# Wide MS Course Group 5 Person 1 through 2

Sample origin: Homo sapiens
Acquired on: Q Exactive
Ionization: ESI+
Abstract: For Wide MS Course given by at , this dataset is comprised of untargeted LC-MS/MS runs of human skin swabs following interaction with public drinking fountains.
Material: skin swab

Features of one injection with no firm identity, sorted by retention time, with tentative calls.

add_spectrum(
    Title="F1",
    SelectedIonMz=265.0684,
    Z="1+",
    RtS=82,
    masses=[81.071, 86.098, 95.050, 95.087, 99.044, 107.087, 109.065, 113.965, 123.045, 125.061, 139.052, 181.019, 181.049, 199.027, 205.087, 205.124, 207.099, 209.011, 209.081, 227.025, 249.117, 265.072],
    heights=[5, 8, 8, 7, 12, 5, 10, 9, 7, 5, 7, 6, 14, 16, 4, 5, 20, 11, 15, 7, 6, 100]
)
Small ions: 109.065 C7H9O+, 99.044 C5H7O2+.

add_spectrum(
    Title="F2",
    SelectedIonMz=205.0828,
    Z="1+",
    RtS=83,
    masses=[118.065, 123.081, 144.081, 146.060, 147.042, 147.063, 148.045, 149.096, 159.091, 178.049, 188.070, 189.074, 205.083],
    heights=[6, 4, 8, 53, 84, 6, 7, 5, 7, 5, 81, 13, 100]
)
Best ion formula, uncertain: C10H14NaO3+.

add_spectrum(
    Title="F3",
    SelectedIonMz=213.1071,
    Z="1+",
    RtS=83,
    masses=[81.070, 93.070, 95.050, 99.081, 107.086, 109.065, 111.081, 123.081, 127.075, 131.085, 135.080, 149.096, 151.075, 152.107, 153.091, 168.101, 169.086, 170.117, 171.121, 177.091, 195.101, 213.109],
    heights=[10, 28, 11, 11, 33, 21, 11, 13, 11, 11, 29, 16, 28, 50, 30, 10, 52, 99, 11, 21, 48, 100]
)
Small ions: 135.080 C9H11O+, 111.081 C7H11O+, 109.065 C7H9O+, 107.086 C8H11+, 99.081 C6H11O+, 95.050 C6H7O+, 93.070 C7H9+, 81.070 C6H9+.

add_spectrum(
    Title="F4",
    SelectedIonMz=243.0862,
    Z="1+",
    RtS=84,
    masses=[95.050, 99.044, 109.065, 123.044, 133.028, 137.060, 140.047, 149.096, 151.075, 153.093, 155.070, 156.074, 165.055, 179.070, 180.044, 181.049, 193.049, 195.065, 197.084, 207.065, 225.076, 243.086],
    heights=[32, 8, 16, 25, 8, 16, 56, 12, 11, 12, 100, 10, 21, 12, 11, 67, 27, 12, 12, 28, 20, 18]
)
Tentatively 2,3-dihydroxy-1-(4-hydroxy-3,5-dimethoxyphenyl)propan-1-one, COc1cc(C(=O)C(O)CO)cc(OC)c1O (C11H14O6, [M+H]+). Estimated probability 0.60.
Chance of each structure for C11H14O6 [M+H]+: 2,3-dihydroxy-1-(4-hydroxy-3,5-dimethoxyphenyl)propan-1-one, COc1cc(C(=O)C(O)CO)cc(OC)c1O 0.60; methyl 2-hydroxy-2-(4-hydroxy-3,5-dimethoxyphenyl)acetate, COC(=O)C(O)c1cc(OC)c(O)c(OC)c1 0.03; other 0.37
Annotated peaks: 243.086: C11H15O6+ (precursor); 225.076: C11H13O5+ (H2O lost); 207.065: C11H11O4+ (2 H2O lost); 195.065: C10H11O4+ (CH4O2 lost); 193.049: C10H9O4+ (CH6O2 lost); 181.049: C9H9O4+ (C2H6O2 lost); 179.070: C10H11O3+ (CH2O2 + H2O lost); 165.055: C9H9O3+ (C2H6O3 lost); 155.070: C8H11O3+ (C3H4O3 lost); 151.075: C9H11O2+ (C2H4O4 lost); 140.047: C7H8O3+•; 137.060: C8H9O2+; 133.028: C8H5O2+; 123.044: C7H7O2+; 109.065: C7H9O+; 99.044: C5H7O2+; 95.050: C6H7O+

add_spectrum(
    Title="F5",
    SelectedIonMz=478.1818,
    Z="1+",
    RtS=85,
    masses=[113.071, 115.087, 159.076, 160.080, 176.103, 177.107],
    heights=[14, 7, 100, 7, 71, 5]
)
Tentative formulas, best first: C22H28N3O9+ (88% of fragment height). Top candidate: [M+H]+ of C22H27N3O9. If C22H28N3O9+: fragment formulas: 176.103 C6H14N3O3+, 159.076 C6H11N2O3+, 115.087 C5H11N2O+, 113.071 C5H9N2O+.

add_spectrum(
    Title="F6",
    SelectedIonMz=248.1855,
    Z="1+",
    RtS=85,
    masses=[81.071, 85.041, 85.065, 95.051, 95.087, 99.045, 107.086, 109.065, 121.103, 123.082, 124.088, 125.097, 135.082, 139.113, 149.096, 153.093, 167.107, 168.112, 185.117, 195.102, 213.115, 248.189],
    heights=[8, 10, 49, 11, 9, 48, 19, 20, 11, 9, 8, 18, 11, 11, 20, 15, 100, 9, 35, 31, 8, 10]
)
Likely formula C12H22O4 ([M+NH4]+, ion C12H26NO4+). Estimated probability 0.83.
Annotated peaks: 185.117: C10H17O3+ (C2H9NO lost); 167.107: C10H15O2+ (C2H11NO2 lost); 149.096: C10H13O+ (C2H13NO3 lost); 125.097: C8H13O+; 109.065: C7H9O+; 107.086: C8H11+; 99.045: C5H7O2+; 85.065: C5H9O+

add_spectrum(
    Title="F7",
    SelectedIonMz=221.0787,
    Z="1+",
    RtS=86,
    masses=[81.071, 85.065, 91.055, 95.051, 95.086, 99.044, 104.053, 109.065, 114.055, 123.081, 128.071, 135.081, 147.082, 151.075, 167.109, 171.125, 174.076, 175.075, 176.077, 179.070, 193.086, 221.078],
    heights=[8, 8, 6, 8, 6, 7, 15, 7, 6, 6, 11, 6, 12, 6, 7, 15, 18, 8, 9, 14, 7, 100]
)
Ion formula C10H14NaO4+; adduct and structure open. This ion alone may not settle the call.

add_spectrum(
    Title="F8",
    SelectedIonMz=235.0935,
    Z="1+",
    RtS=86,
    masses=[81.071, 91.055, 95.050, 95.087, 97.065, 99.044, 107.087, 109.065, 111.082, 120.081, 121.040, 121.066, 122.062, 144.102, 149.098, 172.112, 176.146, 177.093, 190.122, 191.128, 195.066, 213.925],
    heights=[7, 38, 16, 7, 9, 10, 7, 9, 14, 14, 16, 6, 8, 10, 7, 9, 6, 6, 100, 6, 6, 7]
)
Small ions: 109.065 C7H9O+, 99.044 C5H7O2+, 97.065 C6H9O+, 95.050 C6H7O+, 91.055 C7H7+. Commonly read as 91.055 (benzyl or tropylium), though other structures fit.

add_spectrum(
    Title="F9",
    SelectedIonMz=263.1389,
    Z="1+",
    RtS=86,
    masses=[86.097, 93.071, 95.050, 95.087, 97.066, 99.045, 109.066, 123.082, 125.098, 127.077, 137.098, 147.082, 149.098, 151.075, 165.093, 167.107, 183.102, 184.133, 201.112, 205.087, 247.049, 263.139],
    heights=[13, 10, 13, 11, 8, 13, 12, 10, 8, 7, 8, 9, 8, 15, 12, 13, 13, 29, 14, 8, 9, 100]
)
Best ion formula, uncertain: C14H19N2O3+.

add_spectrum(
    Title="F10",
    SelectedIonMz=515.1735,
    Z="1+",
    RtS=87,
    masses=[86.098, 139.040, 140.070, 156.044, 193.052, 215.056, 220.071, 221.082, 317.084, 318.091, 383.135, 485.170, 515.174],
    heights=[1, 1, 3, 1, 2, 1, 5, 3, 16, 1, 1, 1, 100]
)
Likely formula C21H32O13 ([M+Na]+, ion C21H32NaO13+). Estimated probability 0.82.
Annotated peaks: 515.174: C21H32NaO13+ (precursor); 383.135: C18H23O9+; 317.084: C11H18NaO9+; 221.082: C12H13O4+; 220.071: C10H13NaO4+•; 215.056: C9H11O6+

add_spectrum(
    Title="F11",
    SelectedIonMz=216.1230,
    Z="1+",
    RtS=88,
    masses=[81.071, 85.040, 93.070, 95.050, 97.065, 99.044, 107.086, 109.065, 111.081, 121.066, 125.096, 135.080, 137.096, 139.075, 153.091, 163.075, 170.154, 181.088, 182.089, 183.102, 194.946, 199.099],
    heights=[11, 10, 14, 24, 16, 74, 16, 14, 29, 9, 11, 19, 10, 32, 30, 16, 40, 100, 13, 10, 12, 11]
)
Likely formula C10H14O4 ([M+NH4]+, ion C10H18NO4+). Estimated probability 0.97.
Chance of each structure for C10H14O4 [M+NH4]+: 1-(2-methyl-5-oxooxolan-2-yl)pentane-1,4-dione, CC(=O)CCC(=O)C1(C)CCC(=O)O1 0.23; CC1C2OC3(C)CC(=O)C1CC3(O)O2 0.03; other 0.74
Annotated peaks: 163.075: C10H11O2+ (2 H2O + NH3 lost); 153.091: C9H13O2+ (CH5NO2 lost); 139.075: C8H11O2+ (C2H7NO2 lost); 137.096: C9H13O+ (CH5NO3 lost); 135.080: C9H11O+ (CH7NO3 lost); 125.096: C8H13O+ (C2H5NO3 lost); 111.081: C7H11O+; 109.065: C7H9O+; 107.086: C8H11+; 99.044: C5H7O2+; 97.065: C6H9O+; 95.050: C6H7O+; 93.070: C7H9+; 81.071: C6H9+

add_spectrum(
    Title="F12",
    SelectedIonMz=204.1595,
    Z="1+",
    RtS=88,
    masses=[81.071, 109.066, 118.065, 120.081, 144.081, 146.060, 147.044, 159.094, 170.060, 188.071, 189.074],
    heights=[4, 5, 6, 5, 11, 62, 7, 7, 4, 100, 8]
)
Best ion formula, uncertain: C10H22NO3+. This spectrum alone may not be enough to confirm it. Some main peaks are unassigned, so the spectrum may be mixed.

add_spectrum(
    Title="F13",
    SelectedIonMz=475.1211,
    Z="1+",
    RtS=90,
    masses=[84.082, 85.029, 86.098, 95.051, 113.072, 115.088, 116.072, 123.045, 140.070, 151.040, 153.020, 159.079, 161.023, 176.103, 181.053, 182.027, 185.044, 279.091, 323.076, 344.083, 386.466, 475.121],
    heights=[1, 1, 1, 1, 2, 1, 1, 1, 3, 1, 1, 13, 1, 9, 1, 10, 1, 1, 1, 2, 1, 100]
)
Ion formula C21H24NaO11+; adduct and structure open. This ion alone may not settle the call.

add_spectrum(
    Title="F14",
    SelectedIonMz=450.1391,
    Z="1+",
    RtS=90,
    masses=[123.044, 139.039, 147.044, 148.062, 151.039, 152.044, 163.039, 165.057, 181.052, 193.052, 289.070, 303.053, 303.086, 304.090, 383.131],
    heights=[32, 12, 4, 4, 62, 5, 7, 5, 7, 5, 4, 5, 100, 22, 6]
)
Best ion formula, uncertain: C21H24NO10+. Estimated probability 0.52.
Annotated peaks: 303.086: C16H15O6+; 289.070: C15H13O6+; 163.039: C9H7O3+; 151.039: C8H7O3+; 147.044: C9H7O2+; 139.039: C7H7O3+; 123.044: C7H7O2+

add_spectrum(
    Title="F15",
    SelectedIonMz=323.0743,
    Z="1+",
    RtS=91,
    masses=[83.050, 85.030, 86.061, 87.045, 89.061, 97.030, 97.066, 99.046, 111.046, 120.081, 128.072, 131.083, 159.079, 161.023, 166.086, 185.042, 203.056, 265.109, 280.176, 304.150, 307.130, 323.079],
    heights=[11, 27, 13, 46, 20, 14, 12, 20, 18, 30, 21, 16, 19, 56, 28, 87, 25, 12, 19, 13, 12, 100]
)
Small ions: 120.081 C8H10N+, 87.045 C4H7O2+. Commonly read as 120.081 (phenylalanine immonium), though other structures fit.
